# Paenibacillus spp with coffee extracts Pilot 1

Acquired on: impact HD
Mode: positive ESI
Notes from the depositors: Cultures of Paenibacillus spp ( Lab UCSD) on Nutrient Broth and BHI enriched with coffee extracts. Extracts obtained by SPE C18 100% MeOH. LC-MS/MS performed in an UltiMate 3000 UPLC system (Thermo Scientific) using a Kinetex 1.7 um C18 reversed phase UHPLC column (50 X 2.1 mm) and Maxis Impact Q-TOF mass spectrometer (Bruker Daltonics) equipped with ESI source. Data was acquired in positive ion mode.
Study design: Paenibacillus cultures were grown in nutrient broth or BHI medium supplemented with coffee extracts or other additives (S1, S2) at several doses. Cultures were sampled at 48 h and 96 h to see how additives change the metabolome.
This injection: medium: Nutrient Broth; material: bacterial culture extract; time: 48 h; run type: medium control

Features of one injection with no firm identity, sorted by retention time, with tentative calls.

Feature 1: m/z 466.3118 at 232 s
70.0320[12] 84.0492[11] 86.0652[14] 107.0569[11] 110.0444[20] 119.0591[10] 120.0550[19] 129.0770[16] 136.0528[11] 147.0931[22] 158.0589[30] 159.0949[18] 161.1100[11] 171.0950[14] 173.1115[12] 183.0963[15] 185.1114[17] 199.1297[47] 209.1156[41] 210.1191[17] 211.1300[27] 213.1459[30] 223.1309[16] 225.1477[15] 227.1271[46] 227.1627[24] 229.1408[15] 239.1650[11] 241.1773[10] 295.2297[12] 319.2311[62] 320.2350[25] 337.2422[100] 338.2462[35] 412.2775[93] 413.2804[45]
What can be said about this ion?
Losses from the precursor: 3 H2O to 412.2775. Fragments with one fitting formula: 120.0550 C6H6N3+.

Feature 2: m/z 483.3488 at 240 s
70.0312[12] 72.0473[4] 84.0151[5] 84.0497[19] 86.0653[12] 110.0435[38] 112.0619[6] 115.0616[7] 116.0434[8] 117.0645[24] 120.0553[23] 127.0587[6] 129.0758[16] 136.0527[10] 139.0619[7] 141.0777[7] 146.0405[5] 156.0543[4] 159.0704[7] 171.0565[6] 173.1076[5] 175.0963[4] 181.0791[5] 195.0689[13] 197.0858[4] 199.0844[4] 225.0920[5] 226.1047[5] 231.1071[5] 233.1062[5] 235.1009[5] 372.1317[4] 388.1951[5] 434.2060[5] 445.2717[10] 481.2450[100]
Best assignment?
Tentative composition C31H47O4+. This scan alone may not settle the call. Some main peaks are unassigned, so the spectrum may be mixed.

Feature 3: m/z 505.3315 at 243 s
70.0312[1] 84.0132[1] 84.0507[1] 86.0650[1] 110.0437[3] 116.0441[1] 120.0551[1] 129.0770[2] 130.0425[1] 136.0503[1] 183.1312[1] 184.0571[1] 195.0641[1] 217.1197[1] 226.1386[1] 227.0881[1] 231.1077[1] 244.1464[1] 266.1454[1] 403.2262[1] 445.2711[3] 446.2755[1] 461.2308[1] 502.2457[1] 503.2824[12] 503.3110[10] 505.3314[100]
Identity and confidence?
Tentative composition C31H46NaO4+. Another ion of the same compound would help confirm this.

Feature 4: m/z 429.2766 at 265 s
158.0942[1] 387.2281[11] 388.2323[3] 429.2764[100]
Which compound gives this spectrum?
Tentative composition C25H37N2O4+. Confidence 0.60.
Annotated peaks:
- 429.2764 C25H37N2O4+ precursor
- 387.2281 C22H31N2O4+ (C3H6 lost)

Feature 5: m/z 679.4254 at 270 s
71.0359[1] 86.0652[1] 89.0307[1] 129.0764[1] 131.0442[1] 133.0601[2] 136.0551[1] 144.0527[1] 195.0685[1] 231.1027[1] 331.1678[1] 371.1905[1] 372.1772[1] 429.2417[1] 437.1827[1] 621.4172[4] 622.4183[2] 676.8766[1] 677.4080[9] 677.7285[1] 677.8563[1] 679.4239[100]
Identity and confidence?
Tentative composition C32H64NaO13+.

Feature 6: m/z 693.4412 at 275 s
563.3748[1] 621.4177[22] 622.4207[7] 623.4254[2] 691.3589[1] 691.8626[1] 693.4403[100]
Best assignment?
Tentative composition C33H66NaO13+. Confidence 0.62.
Ranked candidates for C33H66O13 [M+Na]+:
- 49% CC(O)COC(C)COC(C)COC(C)COC(C)COC(C)COC(C)COC(C)COC(C)COC(C)COCCC(=O)O
- 51% something else

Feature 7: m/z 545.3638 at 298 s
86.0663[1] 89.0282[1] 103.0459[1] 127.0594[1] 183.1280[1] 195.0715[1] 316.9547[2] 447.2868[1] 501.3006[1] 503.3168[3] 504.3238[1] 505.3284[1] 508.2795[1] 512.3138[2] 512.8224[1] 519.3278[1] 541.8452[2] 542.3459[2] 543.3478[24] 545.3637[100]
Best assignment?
Ranked ion formulas (unconfirmed): C36H49O4+ (35% of fragment height). Losses from the precursor: C3H6 to 503.3168.

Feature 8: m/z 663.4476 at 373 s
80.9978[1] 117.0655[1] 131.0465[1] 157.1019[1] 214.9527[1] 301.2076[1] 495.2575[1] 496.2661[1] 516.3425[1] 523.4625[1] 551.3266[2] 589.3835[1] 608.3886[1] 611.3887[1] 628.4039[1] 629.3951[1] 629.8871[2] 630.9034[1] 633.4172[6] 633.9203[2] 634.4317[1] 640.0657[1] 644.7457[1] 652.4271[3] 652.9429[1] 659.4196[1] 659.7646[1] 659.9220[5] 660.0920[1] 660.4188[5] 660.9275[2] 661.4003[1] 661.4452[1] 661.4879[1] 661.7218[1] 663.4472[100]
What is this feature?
Fragments with one fitting formula: 157.1019 C12H13+, 117.0655 C4H9N2O2+.

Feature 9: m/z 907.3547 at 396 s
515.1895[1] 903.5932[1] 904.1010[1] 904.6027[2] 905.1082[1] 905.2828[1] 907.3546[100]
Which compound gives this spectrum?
Tentative composition C42H60NaO20+. This scan alone may not settle the call.

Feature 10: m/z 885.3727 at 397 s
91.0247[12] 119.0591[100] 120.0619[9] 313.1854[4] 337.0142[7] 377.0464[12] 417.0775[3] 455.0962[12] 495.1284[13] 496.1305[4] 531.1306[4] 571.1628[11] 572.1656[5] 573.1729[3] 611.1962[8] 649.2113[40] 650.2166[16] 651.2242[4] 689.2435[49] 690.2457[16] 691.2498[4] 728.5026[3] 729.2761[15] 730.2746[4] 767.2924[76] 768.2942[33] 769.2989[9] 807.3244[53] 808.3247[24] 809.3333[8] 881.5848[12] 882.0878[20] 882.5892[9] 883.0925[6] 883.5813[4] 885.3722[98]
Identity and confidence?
Tentative composition C42H61O20+. Another ion of the same compound would help confirm this.

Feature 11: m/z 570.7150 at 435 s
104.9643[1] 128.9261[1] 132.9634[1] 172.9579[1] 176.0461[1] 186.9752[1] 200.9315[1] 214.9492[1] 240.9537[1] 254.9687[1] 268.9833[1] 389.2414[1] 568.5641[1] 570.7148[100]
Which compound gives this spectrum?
Reads as inorganic or metal-containing ion. Confidence 0.65.

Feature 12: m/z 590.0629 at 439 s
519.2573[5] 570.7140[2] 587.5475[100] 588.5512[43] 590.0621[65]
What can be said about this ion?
Reads as inorganic or metal-containing ion. This scan alone may not settle the call. Confidence 0.78.

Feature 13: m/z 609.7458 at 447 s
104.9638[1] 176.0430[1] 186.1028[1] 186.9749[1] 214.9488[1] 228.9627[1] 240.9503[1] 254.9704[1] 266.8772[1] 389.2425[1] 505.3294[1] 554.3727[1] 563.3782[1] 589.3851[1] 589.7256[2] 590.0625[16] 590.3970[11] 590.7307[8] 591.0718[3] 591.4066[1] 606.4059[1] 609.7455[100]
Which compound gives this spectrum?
Reads as inorganic or metal-containing ion. This scan alone may not settle the call. Confidence 0.78.

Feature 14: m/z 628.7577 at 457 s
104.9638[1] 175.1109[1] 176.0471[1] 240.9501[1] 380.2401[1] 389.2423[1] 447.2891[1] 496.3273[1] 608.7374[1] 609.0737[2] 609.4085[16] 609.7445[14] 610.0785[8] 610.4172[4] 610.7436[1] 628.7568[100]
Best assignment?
Reads as inorganic or metal-containing ion. This scan alone may not settle the call. Confidence 0.72.

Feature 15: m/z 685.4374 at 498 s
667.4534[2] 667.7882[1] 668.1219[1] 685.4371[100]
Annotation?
Ion formula C42H63NaO4P+; adduct and structure open. Another ion of the same compound would help confirm this.

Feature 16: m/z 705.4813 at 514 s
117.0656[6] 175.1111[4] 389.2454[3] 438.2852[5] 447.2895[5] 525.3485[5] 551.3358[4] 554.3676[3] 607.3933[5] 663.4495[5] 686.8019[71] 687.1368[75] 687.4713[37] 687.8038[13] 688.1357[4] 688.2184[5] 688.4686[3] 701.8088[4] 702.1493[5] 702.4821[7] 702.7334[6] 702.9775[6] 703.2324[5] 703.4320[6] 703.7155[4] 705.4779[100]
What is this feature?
Losses from the precursor: H2O to 687.4713. Fragments with one fitting formula: 117.0656 C4H9N2O2+.
